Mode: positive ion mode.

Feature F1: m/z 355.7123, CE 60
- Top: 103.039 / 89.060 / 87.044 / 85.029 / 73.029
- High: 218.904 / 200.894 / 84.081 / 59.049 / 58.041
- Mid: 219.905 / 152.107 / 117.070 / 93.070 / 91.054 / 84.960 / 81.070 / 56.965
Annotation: Small ions: 152.107 C9H14NO+, 117.070 C9H9+, 103.039 C4H7O3+, 93.070 C7H9+, 91.054 C7H7+, 89.060 C4H9O2+, 87.044 C4H7O2+, 85.029 C4H5O2+, 84.081 C5H10N+, 81.070 C6H9+, 73.029 C3H5O2+, 59.049 C3H7O+. Often a marker: 89.060 (polyethylene glycol unit), 84.081 (lysine or pipecolate immonium); isomers are possible.

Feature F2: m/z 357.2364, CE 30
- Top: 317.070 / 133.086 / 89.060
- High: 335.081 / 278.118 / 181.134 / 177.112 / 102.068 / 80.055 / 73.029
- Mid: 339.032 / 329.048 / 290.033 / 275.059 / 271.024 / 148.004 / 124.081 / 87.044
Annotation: Small ions: 133.086 C6H13O3+, 89.060 C4H9O2+, 87.044 C4H7O2+, 73.029 C3H5O2+. Often a marker: 133.086 (polyethylene glycol unit), 89.060 (polyethylene glycol unit); isomers are possible.

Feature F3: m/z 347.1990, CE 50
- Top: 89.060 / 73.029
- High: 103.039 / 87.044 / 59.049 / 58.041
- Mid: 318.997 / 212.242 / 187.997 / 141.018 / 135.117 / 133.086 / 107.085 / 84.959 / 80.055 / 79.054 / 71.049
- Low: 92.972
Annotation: Formula candidates: C17H32O5P+ 0.09. Small ions: 135.117 C10H15+, 133.086 C6H13O3+, 107.085 C8H11+, 103.039 C4H7O3+, 89.060 C4H9O2+, 87.044 C4H7O2+, 79.054 C6H7+, 73.029 C3H5O2+, 71.049 C4H7O+, 59.049 C3H7O+. Often a marker: 89.060 (polyethylene glycol unit); isomers are possible.

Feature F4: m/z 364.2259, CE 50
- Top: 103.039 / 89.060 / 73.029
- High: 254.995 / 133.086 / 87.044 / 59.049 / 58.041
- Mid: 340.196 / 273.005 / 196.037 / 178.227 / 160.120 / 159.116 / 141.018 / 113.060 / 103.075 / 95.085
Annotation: Small ions: 141.018 C6H5O4+, 133.086 C6H13O3+, 113.060 C6H9O2+, 103.075 C5H11O2+, 103.039 C4H7O3+, 95.085 C7H11+, 89.060 C4H9O2+, 87.044 C4H7O2+, 73.029 C3H5O2+, 59.049 C3H7O+. Often a marker: 133.086 (polyethylene glycol unit), 89.060 (polyethylene glycol unit); isomers are possible.

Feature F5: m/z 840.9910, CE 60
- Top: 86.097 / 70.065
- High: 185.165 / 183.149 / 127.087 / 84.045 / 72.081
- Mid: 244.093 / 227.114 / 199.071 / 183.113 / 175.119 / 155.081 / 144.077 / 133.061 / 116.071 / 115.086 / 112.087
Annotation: Small ions: 144.077 C5H10N3O2+, 127.087 C6H11N2O+, 116.071 C5H10NO2+, 115.086 C5H11N2O+, 112.087 C5H10N3+, 86.097 C5H12N+, 84.045 C4H6NO+, 72.081 C4H10N+, 70.065 C4H8N+. Often a marker: 86.097 (leucine or isoleucine immonium), 84.045 (glutamate or glutamine fragment), 70.065 (proline immonium); isomers are possible.

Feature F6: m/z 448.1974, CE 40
- Top: 272.164 [C17H22NO2+]
- High: 201.127 [C14H17O+]
- Mid: 445.071 / 370.978 / 366.369 / 274.096 / 272.129 [C16H18NO3+] / 272.091 [C15H14NO4+] / 227.143 [C16H19O+] / 213.055 [C13H9O3+] / 212.097 / 166.123 [C10H16NO+] / 141.018 [C6H5O4+] / 117.070 [C9H9+] / 107.085 [C8H11+] / 101.003 / 85.029 [C4H5O2+] / 71.013 [C3H3O2+]
Annotation: Ion formula probably C23H30NO8+.
Ranked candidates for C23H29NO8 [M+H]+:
CNCCC(Oc1ccc(OC2OC(C(=O)O)C(O)C(O)C2O)cc1C)c1ccccc1, p=26%
CN1CCC23CCCCC2C1C(=O)c1ccc(OC2OC(C(=O)O)C(O)C(O)C2O)cc13, p=4%
none of these, p=70%

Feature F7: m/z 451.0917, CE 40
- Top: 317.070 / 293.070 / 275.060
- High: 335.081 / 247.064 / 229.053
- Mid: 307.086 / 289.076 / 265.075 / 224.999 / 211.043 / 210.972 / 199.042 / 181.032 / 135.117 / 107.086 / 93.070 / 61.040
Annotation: Mass differences fit C6H8O6 to 275.060. Small ions: 135.117 C10H15+, 107.086 C8H11+, 93.070 C7H9+.

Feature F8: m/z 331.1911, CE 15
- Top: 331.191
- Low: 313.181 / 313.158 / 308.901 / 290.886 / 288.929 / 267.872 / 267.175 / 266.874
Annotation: Mass differences fit H2O to 313.181, CH2O2 + H2O to 267.175.

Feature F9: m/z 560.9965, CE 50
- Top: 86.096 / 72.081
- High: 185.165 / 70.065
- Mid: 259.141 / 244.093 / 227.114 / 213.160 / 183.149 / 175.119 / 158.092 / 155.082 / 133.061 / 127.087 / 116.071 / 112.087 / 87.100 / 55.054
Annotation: Small ions: 158.092 C6H12N3O2+, 155.082 C7H11N2O2+, 127.087 C6H11N2O+, 116.071 C5H10NO2+, 112.087 C5H10N3+, 86.096 C5H12N+, 72.081 C4H10N+, 70.065 C4H8N+, 55.054 C4H7+. Often a marker: 86.096 (leucine or isoleucine immonium), 70.065 (proline immonium); isomers are possible.

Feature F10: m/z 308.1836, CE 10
- Top: 308.184 [C15H27NNaO4+ precursor] / 249.110 [C12H18NaO4+]
- Mid: 291.126 / 141.128 [C9H17O+]
- Low: 285.101 / 123.117
Annotation: Tentatively the lipid CAR 8:1 (C15H27NO4, [M+Na]+).

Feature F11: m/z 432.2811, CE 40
- Top: 89.060 [C4H9O2+]
- High: 133.086 [C6H13O3+]
- Mid: 405.944 / 382.002 / 299.117 / 288.060 / 283.122 / 271.122 / 247.122 / 229.111 / 227.097 / 211.101 / 177.112 [C8H17O4+] / 170.996 / 124.147 / 114.066 / 92.987
Annotation: Ion formula probably C18H42NO10+. Another ion of the same compound would help confirm this.

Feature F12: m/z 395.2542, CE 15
- Top: 395.254 [C21H35N2O5+ precursor]
- High: 377.243 [C21H33N2O4+] / 169.134 [C9H17N2O+]
- Low: 342.699 / 293.011 / 278.176 / 269.149 / 219.138 [C14H19O2+] / 203.905 / 191.106 [C12H15O2+] / 100.076 [C5H10NO+] / 67.969
Annotation: Ion C21H35N2O5+, likely [M+H]+ of C21H34N2O5; structure open.

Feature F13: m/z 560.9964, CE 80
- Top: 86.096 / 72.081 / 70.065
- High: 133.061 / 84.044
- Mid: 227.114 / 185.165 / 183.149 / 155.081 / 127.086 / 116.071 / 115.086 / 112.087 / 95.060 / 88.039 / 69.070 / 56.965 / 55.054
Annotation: Small ions: 127.086 C6H11N2O+, 116.071 C5H10NO2+, 115.086 C5H11N2O+, 95.060 C5H7N2+, 88.039 C3H6NO2+, 86.096 C5H12N+, 84.044 C4H6NO+, 72.081 C4H10N+, 70.065 C4H8N+, 69.070 C5H9+, 55.054 C4H7+. Often a marker: 86.096 (leucine or isoleucine immonium), 84.044 (glutamate or glutamine fragment), 70.065 (proline immonium); isomers are possible.

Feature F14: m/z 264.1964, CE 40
- Top: 58.065 [C3H8N+]
- Mid: 84.960
- Low: 102.970
Annotation: Ion formula probably C16H26NO2+. This scan alone may not settle the call.

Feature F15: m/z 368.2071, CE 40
- Top: 223.060 [C11H11O5+] / 119.086 [C9H11+] / 85.029 [C4H5O2+]
- High: 287.000 / 284.984 / 268.989 / 179.107 [C11H15O2+] / 147.080 [C10H11O+] / 144.102 [C7H14NO2+] / 60.081 [C3H10N+]
- Mid: 302.995 / 204.933 / 162.991 / 161.096 [C11H13O+] / 139.039 [C7H7O3+] / 133.101 [C10H13+] / 105.070 [C8H9+] / 91.054 [C7H7+]
Annotation: Ion C19H30NO6+, likely [M+H]+ of C19H29NO6; structure open.

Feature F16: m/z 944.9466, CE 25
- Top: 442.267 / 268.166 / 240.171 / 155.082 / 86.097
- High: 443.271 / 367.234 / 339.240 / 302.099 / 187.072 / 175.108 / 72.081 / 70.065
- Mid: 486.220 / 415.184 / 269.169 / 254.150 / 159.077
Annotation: Small ions: 159.077 C6H11N2O3+, 155.082 C7H11N2O2+, 86.097 C5H12N+, 72.081 C4H10N+, 70.065 C4H8N+. Often a marker: 86.097 (leucine or isoleucine immonium), 70.065 (proline immonium); isomers are possible.

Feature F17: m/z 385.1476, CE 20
- Top: 385.147 [C16H26NaO9+ precursor] / 209.115 [C10H18NaO3+]
- Low: 199.021
Annotation: Ion C16H26NaO9+, likely [M+Na]+ of C16H26O9; structure open. This scan alone may not settle the call.

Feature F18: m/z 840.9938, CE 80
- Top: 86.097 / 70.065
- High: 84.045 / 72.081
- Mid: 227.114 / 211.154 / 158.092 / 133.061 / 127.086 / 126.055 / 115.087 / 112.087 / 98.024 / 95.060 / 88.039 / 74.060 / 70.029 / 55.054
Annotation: Small ions: 158.092 C6H12N3O2+, 127.086 C6H11N2O+, 126.055 C6H8NO2+, 115.087 C5H11N2O+, 112.087 C5H10N3+, 98.024 C4H4NO2+, 88.039 C3H6NO2+, 86.097 C5H12N+, 84.045 C4H6NO+, 74.060 C3H8NO+, 72.081 C4H10N+, 70.065 C4H8N+, 55.054 C4H7+. Often a marker: 86.097 (leucine or isoleucine immonium), 84.045 (glutamate or glutamine fragment), 70.065 (proline immonium); isomers are possible.

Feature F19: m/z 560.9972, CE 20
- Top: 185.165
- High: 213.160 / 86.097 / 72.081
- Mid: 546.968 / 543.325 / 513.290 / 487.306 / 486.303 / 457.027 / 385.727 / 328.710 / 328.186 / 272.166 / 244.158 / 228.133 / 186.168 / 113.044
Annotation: Small ions: 86.097 C5H12N+, 72.081 C4H10N+. Often a marker: 86.097 (leucine or isoleucine immonium); isomers are possible.

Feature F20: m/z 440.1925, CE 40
- Top: 264.160 [C15H22NO3+] / 72.081 [C4H10N+]
- High: 201.092 [C13H13O2+]
- Mid: 288.077 / 246.149 [C15H20NO2+] / 228.056 / 215.071 [C13H11O3+] / 193.086 [C11H13O3+] / 180.035 / 178.228 / 154.123 [C9H16NO+] / 149.060 [C9H9O2+] / 141.018 [C6H5O4+] / 131.034 [C5H7O4+] / 114.066 / 85.029 [C4H5O2+] / 73.029 [C3H5O2+] / 62.900
Annotation: Ion C21H30NO9+, likely [M+H]+ of C21H29NO9; structure open.

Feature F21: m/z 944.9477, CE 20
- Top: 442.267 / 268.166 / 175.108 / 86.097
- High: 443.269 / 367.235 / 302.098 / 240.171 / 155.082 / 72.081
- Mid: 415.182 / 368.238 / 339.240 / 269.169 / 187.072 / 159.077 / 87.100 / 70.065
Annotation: Small ions: 159.077 C6H11N2O3+, 155.082 C7H11N2O2+, 86.097 C5H12N+, 72.081 C4H10N+, 70.065 C4H8N+. Often a marker: 86.097 (leucine or isoleucine immonium); isomers are possible.

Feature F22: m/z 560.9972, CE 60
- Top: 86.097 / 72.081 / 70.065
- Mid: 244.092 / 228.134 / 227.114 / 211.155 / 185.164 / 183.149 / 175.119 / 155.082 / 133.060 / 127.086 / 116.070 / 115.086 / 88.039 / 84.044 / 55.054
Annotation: Small ions: 155.082 C7H11N2O2+, 127.086 C6H11N2O+, 115.086 C5H11N2O+, 88.039 C3H6NO2+, 86.097 C5H12N+, 84.044 C4H6NO+, 72.081 C4H10N+, 70.065 C4H8N+, 55.054 C4H7+. Often a marker: 86.097 (leucine or isoleucine immonium), 70.065 (proline immonium); isomers are possible.

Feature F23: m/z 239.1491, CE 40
- Top: 89.060 [C4H9O2+]
- Mid: 198.024 / 197.028 / 134.096 / 119.085 [C9H11+] / 105.070 [C8H9+] / 91.054 [C7H7+] / 84.960 / 84.081 / 56.965
- Low: 188.021 / 175.003 / 133.101 / 95.085 / 95.049 / 81.070 / 79.054 / 70.065
Annotation: [M+H]+ of C10H22O6; a weak lead is pentaethylene glycol, OCCOCCOCCOCCOCCO or something close to it.
Ranked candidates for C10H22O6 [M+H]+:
pentaethylene glycol, OCCOCCOCCOCCOCCO, p=43%
none of these, p=57%

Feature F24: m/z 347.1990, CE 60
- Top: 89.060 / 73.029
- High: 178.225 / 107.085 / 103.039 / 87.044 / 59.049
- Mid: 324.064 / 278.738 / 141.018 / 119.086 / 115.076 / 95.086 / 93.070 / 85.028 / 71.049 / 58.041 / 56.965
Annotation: Small ions: 141.018 C6H5O4+, 119.086 C9H11+, 115.076 C6H11O2+, 107.085 C8H11+, 103.039 C4H7O3+, 95.086 C7H11+, 93.070 C7H9+, 89.060 C4H9O2+, 87.044 C4H7O2+, 85.028 C4H5O2+, 73.029 C3H5O2+, 71.049 C4H7O+, 59.049 C3H7O+. Often a marker: 89.060 (polyethylene glycol unit); isomers are possible.

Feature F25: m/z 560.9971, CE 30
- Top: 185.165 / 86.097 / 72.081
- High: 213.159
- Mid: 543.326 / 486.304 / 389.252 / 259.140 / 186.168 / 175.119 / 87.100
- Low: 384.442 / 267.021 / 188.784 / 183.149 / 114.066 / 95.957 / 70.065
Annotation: Small ions: 86.097 C5H12N+, 72.081 C4H10N+. Often a marker: 86.097 (leucine or isoleucine immonium); isomers are possible.

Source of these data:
Organism listed for the study: Homo sapiens
Data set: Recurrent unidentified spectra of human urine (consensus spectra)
